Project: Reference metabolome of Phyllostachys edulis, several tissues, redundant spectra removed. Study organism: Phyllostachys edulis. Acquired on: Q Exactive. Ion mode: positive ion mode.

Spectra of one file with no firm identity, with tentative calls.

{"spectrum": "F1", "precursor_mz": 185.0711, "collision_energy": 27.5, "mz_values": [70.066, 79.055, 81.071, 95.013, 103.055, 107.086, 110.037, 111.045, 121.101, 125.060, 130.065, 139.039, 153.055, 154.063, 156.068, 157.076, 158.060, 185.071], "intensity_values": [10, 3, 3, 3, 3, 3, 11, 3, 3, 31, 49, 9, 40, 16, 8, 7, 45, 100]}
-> Likely formula C11H8N2O ([M+H]+, ion C11H9N2O+).

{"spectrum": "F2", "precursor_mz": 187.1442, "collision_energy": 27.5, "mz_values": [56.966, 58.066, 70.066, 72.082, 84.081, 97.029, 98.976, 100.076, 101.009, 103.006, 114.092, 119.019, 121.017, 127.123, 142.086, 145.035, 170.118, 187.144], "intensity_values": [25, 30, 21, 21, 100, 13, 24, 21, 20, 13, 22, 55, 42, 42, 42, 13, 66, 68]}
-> Likely formula C9H18N2O2 ([M+H]+, ion C9H19N2O2+).
Assigned peaks: 58.066 C3H8N+ (loss of C6H11NO2) | 70.066 C4H8N+ (loss of C5H11NO2) | 72.082 C4H10N+ (loss of C5H9NO2) | 84.081 C5H10N+ (loss of C4H9NO2) | 97.029 C5H5O2+ (loss of C4H14N2) | 100.076 C5H10NO+ (loss of C4H9NO) | 114.092 C6H12NO+ (loss of C3H7NO) | 127.123 C7H15N2+ (loss of C2H4O2) | 142.086 C7H12NO2+ (loss of C2H7N) | 170.118 C9H16NO2+ (loss of NH3) | 187.144 C9H19N2O2+ (precursor)

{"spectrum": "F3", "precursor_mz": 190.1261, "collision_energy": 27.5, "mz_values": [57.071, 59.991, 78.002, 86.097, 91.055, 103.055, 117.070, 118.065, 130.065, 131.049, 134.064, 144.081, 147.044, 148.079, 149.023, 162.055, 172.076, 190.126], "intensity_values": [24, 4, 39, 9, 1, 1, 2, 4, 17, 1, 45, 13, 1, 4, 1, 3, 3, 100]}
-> Tentative composition C9H20NOS+. This spectrum alone may not be enough to confirm it.
Assigned peaks: 57.071 C4H9+ (loss of C5H11NOS) | 59.991 CH2NS+ (loss of C8H18O) | 78.002 CH4NOS+ (loss of C8H16) | 86.097 C5H12N+ (loss of C4H8OS) | 134.064 C5H12NOS+ (loss of C4H8) | 148.079 C6H14NOS+ (loss of C3H6) | 190.126 C9H20NOS+ (precursor)

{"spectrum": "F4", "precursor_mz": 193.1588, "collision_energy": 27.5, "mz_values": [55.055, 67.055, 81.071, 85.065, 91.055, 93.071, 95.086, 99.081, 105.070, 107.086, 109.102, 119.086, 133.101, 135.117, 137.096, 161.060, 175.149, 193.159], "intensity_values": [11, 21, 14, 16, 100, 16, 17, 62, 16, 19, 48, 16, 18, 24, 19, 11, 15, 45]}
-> Likely formula C13H20O ([M+H]+, ion C13H21O+).
Assigned peaks: 55.055 C4H7+ (loss of C9H14O) | 67.055 C5H7+ (loss of C8H14O) | 81.071 C6H9+ (loss of C7H12O) | 85.065 C5H9O+ (loss of C8H12) | 91.055 C7H7+ (loss of C6H14O) | 93.071 C7H9+ (loss of C6H12O) | 95.086 C7H11+ (loss of C6H10O) | 99.081 C6H11O+ (loss of C7H10) | 105.070 C8H9+ (loss of C5H12O) | 107.086 C8H11+ (loss of C5H10O) | 109.102 C8H13+ (loss of C5H8O) | 119.086 C9H11+ (loss of C4H10O) | 133.101 C10H13+ (loss of C3H8O) | 135.117 C10H15+ (loss of C3H6O) | 137.096 C9H13O+ (loss of C4H8) | 175.149 C13H19+ (loss of H2O) | 193.159 C13H21O+ (precursor)
Ranked candidates for C13H20O [M+H]+: Ionone, CC(=O)C=CC1C(C)=CCCC1(C)C (0.13) | pseudoionone, CC(=O)C=CC=C(C)CCC=C(C)C (0.13) | Edulan II, CC1CC=C2C(C)(C)CC=CC2(C)O1 (0.03) | something else (0.71)

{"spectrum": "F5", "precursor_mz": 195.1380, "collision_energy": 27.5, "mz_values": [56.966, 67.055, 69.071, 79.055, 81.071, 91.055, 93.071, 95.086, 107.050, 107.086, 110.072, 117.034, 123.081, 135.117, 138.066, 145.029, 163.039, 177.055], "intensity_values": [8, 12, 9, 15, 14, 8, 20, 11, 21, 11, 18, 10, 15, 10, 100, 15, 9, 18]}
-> The ion is C12H19O2+.

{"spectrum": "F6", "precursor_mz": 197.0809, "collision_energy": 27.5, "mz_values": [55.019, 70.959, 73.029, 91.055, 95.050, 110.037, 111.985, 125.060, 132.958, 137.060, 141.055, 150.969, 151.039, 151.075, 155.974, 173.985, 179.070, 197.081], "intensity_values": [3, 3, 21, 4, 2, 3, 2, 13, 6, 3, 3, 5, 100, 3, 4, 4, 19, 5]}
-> [M+H]+ of C10H12O4; best candidate, uncertain: beta-Hydroxypropiovanillone, COc1cc(C(=O)CCO)ccc1O. Class: Organooxygen compounds.
Assigned peaks: 73.029 C3H5O2+ (loss of C7H8O2) | 91.055 C7H7+ (loss of C3H6O4) | 125.060 C7H9O2+ (loss of C3H4O2) | 151.039 C8H7O3+ (loss of C2H6O) | 179.070 C10H11O3+ (loss of H2O) | 197.081 C10H13O4+ (precursor)
Ranked candidates for C10H12O4 [M+H]+: beta-Hydroxypropiovanillone, COc1cc(C(=O)CCO)ccc1O (0.62) | something else (0.38)

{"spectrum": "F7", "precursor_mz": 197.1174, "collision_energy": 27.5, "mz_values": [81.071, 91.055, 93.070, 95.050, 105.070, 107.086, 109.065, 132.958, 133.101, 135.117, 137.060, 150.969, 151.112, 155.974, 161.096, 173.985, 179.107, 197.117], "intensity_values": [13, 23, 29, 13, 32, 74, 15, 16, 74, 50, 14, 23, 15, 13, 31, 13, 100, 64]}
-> Likely Loliolide, CC1(C)CC(O)CC2(C)OC(=O)C=C12 (C11H16O3, [M+H]+). Class: Benzofurans.
Assigned peaks: 81.071 C6H9+ (loss of C5H8O3) | 91.055 C7H7+ (loss of C4H10O3) | 93.070 C7H9+ (loss of C4H8O3) | 95.050 C6H7O+ (loss of C5H10O2) | 105.070 C8H9+ (loss of C3H8O3) | 107.086 C8H11+ (loss of C3H6O3) | 109.065 C7H9O+ (loss of C4H8O2) | 133.101 C10H13+ (loss of CH2O2 + H2O) | 135.117 C10H15+ (loss of CH2O3) | 137.060 C8H9O2+ (loss of C3H8O) | 151.112 C10H15O+ (loss of CH2O2) | 161.096 C11H13O+ (loss of 2 H2O) | 179.107 C11H15O2+ (loss of H2O) | 197.117 C11H17O3+ (precursor)
Ranked candidates for C11H16O3 [M+H]+: Loliolide, CC1(C)CC(O)CC2(C)OC(=O)C=C12 (0.82) | something else (0.18)

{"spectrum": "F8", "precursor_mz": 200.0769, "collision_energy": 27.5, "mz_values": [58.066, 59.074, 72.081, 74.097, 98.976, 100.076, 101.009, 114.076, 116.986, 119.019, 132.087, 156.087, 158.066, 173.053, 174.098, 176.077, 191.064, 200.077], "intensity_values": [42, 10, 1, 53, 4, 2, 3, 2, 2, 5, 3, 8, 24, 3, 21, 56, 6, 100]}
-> Precursor loses C2H2O to 158.066, CO2 to 156.087.

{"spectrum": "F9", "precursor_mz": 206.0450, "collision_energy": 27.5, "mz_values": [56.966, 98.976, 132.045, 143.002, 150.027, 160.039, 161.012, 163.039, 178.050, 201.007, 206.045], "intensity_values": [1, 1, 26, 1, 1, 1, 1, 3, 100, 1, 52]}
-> Likely xanthurenic acid, O=C(O)c1cc(O)c2cccc(O)c2n1 (C10H7NO4, [M+H]+). Class: Quinolines and derivatives.
Assigned peaks: 132.045 C8H6NO+ (loss of C2H2O3) | 178.050 C9H8NO3+ (loss of CO) | 206.045 C10H8NO4+ (precursor)
Ranked candidates for C10H7NO4 [M+H]+: xanthurenic acid, O=C(O)c1cc(O)c2cccc(O)c2n1 (0.72) | 6-hydroxykynurenic acid, O=C(O)c1cc(=O)c2cc(O)ccc2[nH]1 (0.04) | something else (0.24)

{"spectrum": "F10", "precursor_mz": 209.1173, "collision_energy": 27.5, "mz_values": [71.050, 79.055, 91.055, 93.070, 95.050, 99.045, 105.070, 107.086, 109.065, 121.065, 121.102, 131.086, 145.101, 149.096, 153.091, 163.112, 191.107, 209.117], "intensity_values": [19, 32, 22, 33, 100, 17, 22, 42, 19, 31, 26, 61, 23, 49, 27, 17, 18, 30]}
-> Tentatively 12-hydroxyjasmonic acid, O=C(O)CC1CCC(=O)C1CC=CCCO or a related isomer (C12H18O4, [M+H-H2O]+).
Assigned peaks: 71.050 C4H7O+ (loss of C8H10O2) | 79.055 C6H7+ (loss of C6H10O3) | 91.055 C7H7+ (loss of C5H10O3) | 93.070 C7H9+ (loss of C5H8O3) | 95.050 C6H7O+ (loss of C6H10O2) | 99.045 C5H7O2+ (loss of C7H10O) | 105.070 C8H9+ (loss of C4H8O3) | 107.086 C8H11+ (loss of C4H6O3) | 109.065 C7H9O+ (loss of C5H8O2) | 121.065 C8H9O+ (loss of C4H8O2) | 121.102 C9H13+ (loss of C3H4O3) | 131.086 C10H11+ (loss of C2H6O3) | 145.101 C11H13+ (loss of CH2O2 + H2O) | 149.096 C10H13O+ (loss of C2H4O2) | 153.091 C9H13O2+ (loss of C3H4O) | 163.112 C11H15O+ (loss of CH2O2) | 191.107 C12H15O2+ (loss of H2O) | 209.117 C12H17O3+ (precursor)
Ranked candidates for C12H18O4 [M+H-H2O]+: 12-hydroxyjasmonic acid, O=C(O)CC1CCC(=O)C1CC=CCCO (0.22) | 4'-hydroxyjasmonic acid, CC(O)C=CCC1C(=O)CCC1CC(=O)O (0.06) | something else (0.72)

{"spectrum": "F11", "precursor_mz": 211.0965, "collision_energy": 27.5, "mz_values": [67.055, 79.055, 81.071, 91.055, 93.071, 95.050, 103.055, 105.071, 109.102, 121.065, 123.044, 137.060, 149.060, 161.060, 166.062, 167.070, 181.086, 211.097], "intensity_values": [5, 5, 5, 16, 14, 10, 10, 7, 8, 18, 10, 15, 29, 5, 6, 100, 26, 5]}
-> Tentative composition C11H15O4+. This spectrum alone may not be enough to confirm it.
Assigned peaks: 67.055 C5H7+ (loss of C6H8O4) | 79.055 C6H7+ (loss of C5H8O4) | 81.071 C6H9+ (loss of C5H6O4) | 91.055 C7H7+ (loss of C4H8O4) | 93.071 C7H9+ (loss of C4H6O4) | 95.050 C6H7O+ (loss of C5H8O3) | 103.055 C8H7+ (loss of C3H8O4) | 105.071 C8H9+ (loss of C3H6O4) | 109.102 C8H13+ (loss of C3H2O4) | 121.065 C8H9O+ (loss of C3H6O3) | 123.044 C7H7O2+ (loss of C4H8O2) | 137.060 C8H9O2+ (loss of C3H6O2) | 149.060 C9H9O2+ (loss of C2H6O2) | 161.060 C10H9O2+ (loss of CH6O2) | 167.070 C9H11O3+ (loss of C2H4O) | 181.086 C10H13O3+ (loss of CH2O) | 211.097 C11H15O4+ (precursor)

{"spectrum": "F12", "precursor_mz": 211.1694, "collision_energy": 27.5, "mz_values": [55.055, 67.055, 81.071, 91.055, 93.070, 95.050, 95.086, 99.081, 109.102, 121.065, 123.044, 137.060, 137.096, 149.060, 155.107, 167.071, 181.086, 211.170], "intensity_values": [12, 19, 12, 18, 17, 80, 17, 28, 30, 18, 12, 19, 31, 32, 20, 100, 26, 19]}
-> Likely formula C13H22O2 ([M+H]+, ion C13H23O2+).
Assigned peaks: 55.055 C4H7+ (loss of C9H16O2) | 67.055 C5H7+ (loss of C8H16O2) | 81.071 C6H9+ (loss of C7H14O2) | 91.055 C7H7+ (loss of C6H16O2) | 93.070 C7H9+ (loss of C6H14O2) | 95.050 C6H7O+ (loss of C7H16O) | 95.086 C7H11+ (loss of C6H12O2) | 99.081 C6H11O+ (loss of C7H12O) | 109.102 C8H13+ (loss of C5H10O2) | 137.096 C9H13O+ (loss of C4H10O) | 155.107 C9H15O2+ (loss of C4H8) | 211.170 C13H23O2+ (precursor)

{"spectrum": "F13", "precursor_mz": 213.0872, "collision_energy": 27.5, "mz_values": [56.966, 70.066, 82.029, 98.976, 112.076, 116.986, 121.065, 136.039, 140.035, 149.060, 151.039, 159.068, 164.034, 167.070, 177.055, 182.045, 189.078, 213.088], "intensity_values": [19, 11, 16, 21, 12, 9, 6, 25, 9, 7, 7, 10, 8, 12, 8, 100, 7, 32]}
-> Tentative composition C9H13N2O4+.
Assigned peaks: 70.066 C4H8N+ (loss of C5H5NO4) | 82.029 C4H4NO+ (loss of C5H9NO3) | 112.076 C6H10NO+ (loss of C3H3NO3) | 121.065 C8H9O+ (loss of CH4N2O3) | 136.039 C7H6NO2+ (loss of C2H7NO2) | 140.035 C6H6NO3+ (loss of C3H7NO) | 151.039 C8H7O3+ (loss of CH6N2O) | 164.034 C8H6NO3+ (loss of CH7NO) | 182.045 C8H8NO4+ (loss of CH5N) | 213.088 C9H13N2O4+ (precursor)

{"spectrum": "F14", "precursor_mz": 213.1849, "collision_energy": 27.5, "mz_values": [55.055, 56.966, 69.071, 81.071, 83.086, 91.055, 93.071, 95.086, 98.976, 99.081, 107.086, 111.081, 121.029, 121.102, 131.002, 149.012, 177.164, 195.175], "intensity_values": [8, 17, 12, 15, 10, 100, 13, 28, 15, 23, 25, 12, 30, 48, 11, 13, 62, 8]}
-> Tentative composition C13H25O2+. This spectrum alone may not be enough to confirm it.
Assigned peaks: 55.055 C4H7+ (loss of C9H18O2) | 69.071 C5H9+ (loss of C8H16O2) | 81.071 C6H9+ (loss of C7H16O2) | 83.086 C6H11+ (loss of C7H14O2) | 91.055 C7H7+ (loss of C6H18O2) | 93.071 C7H9+ (loss of C6H16O2) | 95.086 C7H11+ (loss of C6H14O2) | 99.081 C6H11O+ (loss of C7H14O) | 107.086 C8H11+ (loss of C5H14O2) | 111.081 C7H11O+ (loss of C6H14O) | 177.164 C13H21+ (loss of 2 H2O) | 195.175 C13H23O+ (loss of H2O)

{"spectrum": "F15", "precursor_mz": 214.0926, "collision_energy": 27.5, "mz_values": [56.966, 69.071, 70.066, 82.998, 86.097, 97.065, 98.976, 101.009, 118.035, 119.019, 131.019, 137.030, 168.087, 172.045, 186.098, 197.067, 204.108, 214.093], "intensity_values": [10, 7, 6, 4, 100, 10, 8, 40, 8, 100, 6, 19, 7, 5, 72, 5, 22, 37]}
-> Precursor loses CO to 186.098.
